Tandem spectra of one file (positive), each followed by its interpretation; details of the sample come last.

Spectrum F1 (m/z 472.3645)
[59.050:1053] C3H7O+,[81.070:2391] C6H9+,[85.065:1014] C5H9O+,[93.070:1318] C7H9+,
[95.086:1787] C7H11+,[99.044:1116] C5H7O2+,[102.091:1701],[107.086:1955] C8H11+,
[109.065:1272] C7H9O+,[109.101:1753] C8H13+,[119.086:1146] C9H11+,[121.101:1161] C9H13+,
[123.117:1158] C9H15+,[125.096:1608] C8H13O+,[127.075:948] C7H11O2+,[133.101:1262] C10H13+,
[135.117:1141] C10H15+,[140.068:3186],[141.072:1048],[145.086:2544] C7H13O3+,
[145.101:1712] C11H13+,[147.117:1252] C11H15+,[159.117:1396] C12H15+,[161.133:1051] C12H17+,
[165.091:1274] C10H13O2+,[213.164:1018] C16H21+,[215.180:1000] C16H23+,[227.180:993] C17H23+,
[253.195:1532] C19H25+,[356.296:1040] C24H38NO+,[365.283:955],[383.295:1317] C26H39O2+,
[401.305:9999] C26H41O3+,[402.308:3181],[419.317:3657] C26H43O4+,[420.320:1196]
Tentatively 27-Norcholestanehexol, CC(CCC(O)C(O)CO)C1CCC2C3C(O)CC4CC(O)CCC4(C)C3CC(O)C12C or a related isomer (C26H46O6, [M+NH4]+). RT 2.9 min.
Candidates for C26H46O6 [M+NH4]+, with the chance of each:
- 27-Norcholestanehexol, CC(CCC(O)C(O)CO)C1CCC2C3C(O)CC4CC(O)CCC4(C)C3CC(O)C12C 0.44
- other 0.56

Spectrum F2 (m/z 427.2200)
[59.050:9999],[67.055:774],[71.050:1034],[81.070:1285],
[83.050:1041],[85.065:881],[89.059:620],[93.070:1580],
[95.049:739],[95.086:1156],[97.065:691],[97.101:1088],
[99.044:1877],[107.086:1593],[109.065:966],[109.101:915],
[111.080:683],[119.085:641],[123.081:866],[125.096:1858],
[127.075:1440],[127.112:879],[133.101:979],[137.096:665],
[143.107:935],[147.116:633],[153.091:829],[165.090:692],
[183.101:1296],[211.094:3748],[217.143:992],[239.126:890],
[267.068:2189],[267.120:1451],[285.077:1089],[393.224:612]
Low-mass fragments fit 133.101 C10H13+, 119.085 C9H11+, 109.101 C8H13+, 107.086 C8H11+, 97.101 C7H13+, 95.086 C7H11+, 93.070 C7H9+, 89.059 C4H9O2+, 83.050 C5H7O+, 81.070 C6H9+, 71.050 C4H7O+, 67.055 C5H7+, 59.050 C3H7O+. RT 3.0 min.

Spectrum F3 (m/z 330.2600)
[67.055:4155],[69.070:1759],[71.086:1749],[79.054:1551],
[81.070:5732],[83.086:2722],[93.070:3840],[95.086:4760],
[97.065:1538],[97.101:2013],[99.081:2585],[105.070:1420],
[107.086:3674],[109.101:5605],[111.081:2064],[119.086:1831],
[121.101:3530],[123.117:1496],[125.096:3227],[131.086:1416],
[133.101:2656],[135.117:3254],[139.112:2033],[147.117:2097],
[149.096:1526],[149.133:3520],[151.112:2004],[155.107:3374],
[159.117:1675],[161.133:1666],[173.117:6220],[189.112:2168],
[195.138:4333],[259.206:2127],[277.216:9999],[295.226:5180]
Low-mass fragments fit 123.117 C9H15+, 121.101 C9H13+, 119.086 C9H11+, 109.101 C8H13+, 107.086 C8H11+, 105.070 C8H9+, 97.101 C7H13+, 95.086 C7H11+, 93.070 C7H9+, 83.086 C6H11+, 81.070 C6H9+, 79.054 C6H7+, 71.086 C5H11+, 69.070 C5H9+, 67.055 C5H7+. RT 3.0 min.

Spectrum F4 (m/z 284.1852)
[71.049:622] C4H7O+,[73.029:509] C3H5O2+,[81.034:1667] C5H5O+,[81.070:977] C6H9+,
[83.086:1277] C6H11+,[89.060:9999],[93.070:828] C7H9+,[95.049:989] C6H7O+,
[95.086:1123] C7H11+,[97.065:529] C6H9O+,[99.044:730] C5H7O2+,[99.080:674] C6H11O+,
[105.034:1257] C7H5O+,[105.070:600] C8H9+,[107.086:820] C8H11+,[109.101:505] C8H13+,
[111.080:1053] C7H11O+,[119.086:752] C9H11+,[121.101:878] C9H13+,[123.081:740] C8H11O+,
[125.096:591] C8H13O+,[127.112:774] C8H15O+,[133.086:4685],[133.101:680] C10H13+,
[139.112:509] C9H15O+,[147.117:751] C11H15+,[155.107:717] C9H15O2+,[157.101:543] C12H13+,
[163.076:3037],[175.112:689] C12H15O+,[177.112:808],[193.122:2357] C12H17O2+,
[211.133:1111] C12H19O3+,[239.149:930],[249.185:520],[267.159:1027] C15H23O4+
Ion formula probably C15H26NO4+. RT 2.9 min.

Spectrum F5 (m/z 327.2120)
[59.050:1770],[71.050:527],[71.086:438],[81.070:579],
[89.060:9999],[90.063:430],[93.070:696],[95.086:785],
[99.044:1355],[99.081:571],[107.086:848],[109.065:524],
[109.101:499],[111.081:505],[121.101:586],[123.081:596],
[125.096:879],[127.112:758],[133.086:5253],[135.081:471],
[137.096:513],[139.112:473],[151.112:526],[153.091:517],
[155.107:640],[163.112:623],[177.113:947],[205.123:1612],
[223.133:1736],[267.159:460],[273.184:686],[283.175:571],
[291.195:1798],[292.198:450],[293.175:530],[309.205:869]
Low-mass fragments fit 121.101 C9H13+, 107.086 C8H11+, 95.086 C7H11+, 93.070 C7H9+, 89.060 C4H9O2+, 81.070 C6H9+, 71.050 C4H7O+, 59.050 C3H7O+. RT 3.0 min.

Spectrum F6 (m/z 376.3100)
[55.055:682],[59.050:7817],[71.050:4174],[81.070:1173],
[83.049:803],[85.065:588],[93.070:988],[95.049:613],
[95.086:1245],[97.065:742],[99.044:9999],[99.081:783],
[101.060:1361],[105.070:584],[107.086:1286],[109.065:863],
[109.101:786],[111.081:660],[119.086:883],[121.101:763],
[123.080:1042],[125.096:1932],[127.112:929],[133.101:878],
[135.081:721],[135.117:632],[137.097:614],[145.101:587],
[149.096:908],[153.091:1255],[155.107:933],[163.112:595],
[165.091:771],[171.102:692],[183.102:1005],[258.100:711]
Low-mass fragments fit 155.107 C9H15O2+, 145.101 C11H13+, 137.097 C9H13O+, 135.117 C10H15+, 133.101 C10H13+, 121.101 C9H13+, 119.086 C9H11+, 109.101 C8H13+, 107.086 C8H11+, 105.070 C8H9+, 97.065 C6H9O+, 95.086 C7H11+, 95.049 C6H7O+, 93.070 C7H9+, 81.070 C6H9+, 71.050 C4H7O+, 59.050 C3H7O+, 55.055 C4H7+. RT 3.0 min.

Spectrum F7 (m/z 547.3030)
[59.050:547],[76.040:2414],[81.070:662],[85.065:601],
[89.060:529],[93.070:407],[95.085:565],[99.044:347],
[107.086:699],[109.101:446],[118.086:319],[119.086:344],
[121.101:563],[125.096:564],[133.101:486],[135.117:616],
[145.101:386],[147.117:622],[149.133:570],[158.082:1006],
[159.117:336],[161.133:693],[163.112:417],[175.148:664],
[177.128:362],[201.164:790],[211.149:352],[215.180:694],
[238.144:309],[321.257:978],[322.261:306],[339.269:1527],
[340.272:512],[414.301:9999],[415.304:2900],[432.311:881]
Ion formula probably C26H47N2O8S+. This ion alone may not settle the call. RT 3.0 min.

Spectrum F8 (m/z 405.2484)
[55.055:2378] C4H7+,[57.034:514] C3H5O+,[67.055:1420] C5H7+,[69.034:624] C4H5O+,
[69.070:587] C5H9+,[79.054:1621] C6H7+,[81.070:1246] C6H9+,[83.086:2418] C6H11+,
[93.070:662] C7H9+,[97.101:7577] C7H13+,[98.105:512],[107.086:2895] C8H11+,
[109.101:619] C8H13+,[125.096:9999] C8H13O+,[126.100:768],[131.086:836] C10H11+,
[135.081:751] C9H11O+,[143.107:1360] C8H15O2+,[149.096:1905] C10H13O+,[153.091:964] C9H13O2+,
[167.107:446] C10H15O2+,[171.102:1964] C9H15O3+,[189.112:6908] C9H17O4+,[190.115:639],
[199.133:704] C11H19O3+,[209.116:748] C12H17O3+,[217.144:3642] C11H21O4+,[218.147:419],
[227.128:3894] C12H19O4+,[228.131:501],[245.138:3708] C12H21O5+,[246.141:502],
[369.227:1893] C20H33O6+,[370.231:440],[387.238:6064] C20H35O7+,[388.242:1555]
Ion formula probably C20H37O8+. RT 3.0 min.

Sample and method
Species: Homo sapiens
Acquired on: Q Exactive
Study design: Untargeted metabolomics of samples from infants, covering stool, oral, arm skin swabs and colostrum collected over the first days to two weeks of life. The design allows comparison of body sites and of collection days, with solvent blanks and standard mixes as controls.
Time: day 5
Material: feces
Method: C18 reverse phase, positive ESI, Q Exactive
Extract: ethanol-water (9:1)
